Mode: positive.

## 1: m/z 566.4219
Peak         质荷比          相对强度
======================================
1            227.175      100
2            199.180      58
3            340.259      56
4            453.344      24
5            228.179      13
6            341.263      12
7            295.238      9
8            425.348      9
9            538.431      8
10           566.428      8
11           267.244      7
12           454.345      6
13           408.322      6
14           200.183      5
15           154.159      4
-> [M+H]+ of C30H55N5O5; a weak lead is Viscumamide, CCC(C)C1NC(=O)C(CC(C)C)NC(=O)C(C(C)CC)NC(=O)C(CC(C)C)NC(=O)C(CC(C)C)NC1=O or something close to it. Likely class: Carboxylic acids and derivatives. Estimated probability 0.52. Retention time: 631 s.
Fragment ions: 154.159: C10H20N+ | 199.180: C11H23N2O+ | 227.175: C12H23N2O2+ | 267.244: C16H31N2O+ | 340.259: C18H34N3O3+ | 538.431: C29H56N5O4+ | 566.428: C30H56N5O5+ (precursor)
Structure candidates for C30H55N5O5 [M+H]+, most likely first: CC(C)CC1NC(=O)C(CC(C)C)NC(=O)C(CC(C)C)NC(=O)C(CC(C)C)NC(=O)C(CC(C)C)NC1=O 19% | Viscumamide, CCC(C)C1NC(=O)C(CC(C)C)NC(=O)C(C(C)CC)NC(=O)C(CC(C)C)NC(=O)C(CC(C)C)NC1=O 13% | Clavatustide C, CCC(C)C1NC(=O)C(CC(C)C)NC(=O)C(CC(C)C)NC(=O)C(CC(C)C)NC(=O)C(C(C)CC)NC1=O 7% | Cyclo-(L-Ile-Leu-Leu-Leu-Leu), CCC(C)C1NC(=O)C(CC(C)C)NC(=O)C(CC(C)C)NC(=O)C(CC(C)C)NC(=O)C(CC(C)C)NC1=O 7% | something else 54%

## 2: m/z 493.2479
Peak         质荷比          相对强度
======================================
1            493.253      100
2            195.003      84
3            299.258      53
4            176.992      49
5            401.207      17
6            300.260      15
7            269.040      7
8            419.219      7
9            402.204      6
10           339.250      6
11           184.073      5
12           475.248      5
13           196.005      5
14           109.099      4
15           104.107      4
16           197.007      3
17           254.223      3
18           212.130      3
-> Probably LPG 15:0, C21H43O9P, as [M+Na]+. Estimated probability 0.90. Retention time: 639 s.
Fragment ions: 299.258: C18H35O3+ | 493.253: C21H43NaO9P+ (precursor)

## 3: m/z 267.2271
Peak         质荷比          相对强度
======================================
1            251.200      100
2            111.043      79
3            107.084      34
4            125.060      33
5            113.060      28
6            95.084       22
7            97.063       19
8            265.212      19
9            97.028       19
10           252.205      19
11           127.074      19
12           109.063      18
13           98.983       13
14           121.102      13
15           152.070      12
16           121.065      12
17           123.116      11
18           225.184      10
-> Tentative composition C17H31O2+. This scan alone may not settle the call. Estimated probability 0.68. Retention time: 643 s.
Fragment ions: 95.084: C7H11+ | 97.028: C5H5O2+ | 97.063: C6H9O+ | 107.084: C8H11+ | 109.063: C7H9O+ | 111.043: C6H7O2+ | 113.060: C6H9O2+ | 121.065: C8H9O+ | 121.102: C9H13+ | 123.116: C9H15+ | 125.060: C7H9O2+ | 127.074: C7H11O2+ | 225.184: C14H25O2+ | 251.200: C16H27O2+

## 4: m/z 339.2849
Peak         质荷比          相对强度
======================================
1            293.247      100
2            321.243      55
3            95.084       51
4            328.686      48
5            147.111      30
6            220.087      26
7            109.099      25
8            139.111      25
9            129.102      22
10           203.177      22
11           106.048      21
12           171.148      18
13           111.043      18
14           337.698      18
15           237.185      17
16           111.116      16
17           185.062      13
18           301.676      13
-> By mass alone: 111.116 C8H15+, 106.048 C3H8NO3+. Formula: undetermined. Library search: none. Retention time: 644 s.

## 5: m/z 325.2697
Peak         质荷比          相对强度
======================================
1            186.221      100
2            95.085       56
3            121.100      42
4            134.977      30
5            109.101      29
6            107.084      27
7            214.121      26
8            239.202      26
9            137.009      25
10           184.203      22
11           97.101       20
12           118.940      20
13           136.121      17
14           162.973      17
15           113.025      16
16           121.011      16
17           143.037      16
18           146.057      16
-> By mass alone: 109.101 C8H13+, 97.101 C7H13+. Formula: undetermined. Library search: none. Retention time: 657 s.

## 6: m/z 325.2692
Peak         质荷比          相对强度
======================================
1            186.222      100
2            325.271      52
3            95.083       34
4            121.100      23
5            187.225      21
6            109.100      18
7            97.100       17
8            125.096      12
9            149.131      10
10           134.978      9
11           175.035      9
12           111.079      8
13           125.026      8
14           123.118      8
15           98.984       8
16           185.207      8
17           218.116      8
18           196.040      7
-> By mass alone: 123.118 C9H15+, 97.100 C7H13+. Formula: undetermined. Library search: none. Retention time: 659 s.

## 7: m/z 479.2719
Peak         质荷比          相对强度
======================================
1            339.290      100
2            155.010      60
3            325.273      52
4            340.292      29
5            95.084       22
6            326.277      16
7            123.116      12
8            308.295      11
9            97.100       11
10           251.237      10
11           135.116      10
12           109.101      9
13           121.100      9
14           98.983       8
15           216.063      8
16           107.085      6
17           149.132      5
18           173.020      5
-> C23H44O8P+; most likely C23H43O8P as [M+H]+. No structure assigned. Likely class: Glycerophospholipids. Estimated probability 0.86. Retention time: 660 s.
Fragment ions: 95.084: C7H11+ | 97.100: C7H13+ | 98.983: H4O4P+ | 107.085: C8H11+ | 109.101: C8H13+ | 121.100: C9H13+ | 123.116: C9H15+ | 135.116: C10H15+ | 149.132: C11H17+ | 155.010: C3H8O5P+ | 173.020: C3H10O6P+ | 251.237: C17H31O+ | 325.273: C20H37O3+ | 339.290: C21H39O3+

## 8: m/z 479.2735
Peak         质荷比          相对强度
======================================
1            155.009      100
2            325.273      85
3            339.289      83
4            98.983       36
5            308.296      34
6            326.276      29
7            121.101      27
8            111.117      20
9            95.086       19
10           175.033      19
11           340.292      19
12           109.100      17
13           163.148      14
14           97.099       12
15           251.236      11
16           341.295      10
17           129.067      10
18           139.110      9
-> Tentative composition C23H44O8P+. Likely class: Glycerophospholipids. Estimated probability 0.81. Retention time: 664 s.
Fragment ions: 95.086: C7H11+ | 97.099: C7H13+ | 98.983: H4O4P+ | 109.100: C8H13+ | 111.117: C8H15+ | 121.101: C9H13+ | 139.110: C9H15O+ | 155.009: C3H8O5P+ | 163.148: C12H19+ | 251.236: C17H31O+ | 325.273: C20H37O3+ | 339.289: C21H39O3+

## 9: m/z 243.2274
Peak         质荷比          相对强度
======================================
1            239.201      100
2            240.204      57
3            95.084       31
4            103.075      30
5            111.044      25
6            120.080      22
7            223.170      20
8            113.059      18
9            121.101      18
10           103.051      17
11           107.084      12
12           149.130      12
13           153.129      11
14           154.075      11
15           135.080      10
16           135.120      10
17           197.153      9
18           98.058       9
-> Formula: undetermined. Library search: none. Retention time: 765 s.

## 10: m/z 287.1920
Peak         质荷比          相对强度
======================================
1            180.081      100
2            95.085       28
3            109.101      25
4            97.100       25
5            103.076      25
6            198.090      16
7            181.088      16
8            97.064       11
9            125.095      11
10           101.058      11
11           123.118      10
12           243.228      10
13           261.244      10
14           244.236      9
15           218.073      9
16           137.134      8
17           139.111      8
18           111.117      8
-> By mass alone: 137.134 C10H17+, 123.118 C9H15+, 111.117 C8H15+, 97.100 C7H13+. Formula: undetermined. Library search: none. Retention time: 765 s.

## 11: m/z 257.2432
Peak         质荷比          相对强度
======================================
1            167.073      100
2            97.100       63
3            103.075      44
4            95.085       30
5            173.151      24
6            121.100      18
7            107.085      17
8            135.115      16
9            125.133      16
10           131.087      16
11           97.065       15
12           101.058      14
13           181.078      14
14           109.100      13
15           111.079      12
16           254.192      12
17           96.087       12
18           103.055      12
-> Formula: undetermined. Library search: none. Retention time: 805 s.

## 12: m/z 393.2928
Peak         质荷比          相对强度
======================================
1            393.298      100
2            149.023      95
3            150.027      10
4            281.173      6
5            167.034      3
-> C22H42NaO4+; most likely C22H42O4 as [M+Na]+. No structure assigned. Retention time: 864 s.

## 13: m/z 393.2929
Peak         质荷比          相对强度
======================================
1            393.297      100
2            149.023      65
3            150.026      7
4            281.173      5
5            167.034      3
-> C22H42NaO4+; most likely C22H42O4 as [M+Na]+. No structure assigned. Retention time: 866 s.

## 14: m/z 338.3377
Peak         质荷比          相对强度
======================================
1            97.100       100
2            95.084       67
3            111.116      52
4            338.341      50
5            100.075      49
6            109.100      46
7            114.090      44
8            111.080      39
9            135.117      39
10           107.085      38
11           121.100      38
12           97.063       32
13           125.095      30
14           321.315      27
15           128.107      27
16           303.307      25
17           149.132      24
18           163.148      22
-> Tentatively the lipid FA 22:1 amide (C22H43NO, [M+H]+). Estimated probability 0.51. Retention time: 873 s.
Fragment ions: 95.084: C7H11+ | 97.063: C6H9O+ | 97.100: C7H13+ | 100.075: C5H10NO+ | 107.085: C8H11+ | 109.100: C8H13+ | 111.080: C7H11O+ | 111.116: C8H15+ | 114.090: C6H12NO+ | 121.100: C9H13+ | 125.095: C8H13O+ | 128.107: C7H14NO+ | 135.117: C10H15+ | 149.132: C11H17+ | 163.148: C12H19+ | 321.315: C22H41O+ | 338.341: C22H44NO+ (precursor)

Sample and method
Organism or sample type: Photorhabdus or Xenorhabdus
Mass spectrometer: impact
Preparation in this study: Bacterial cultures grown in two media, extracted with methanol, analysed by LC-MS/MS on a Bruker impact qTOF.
This injection: method: Bruker impact qTOF LC-MS/MS; material: bacterial culture extract; extract: methanol
Project: PhotoXeno Thai screen
Accession: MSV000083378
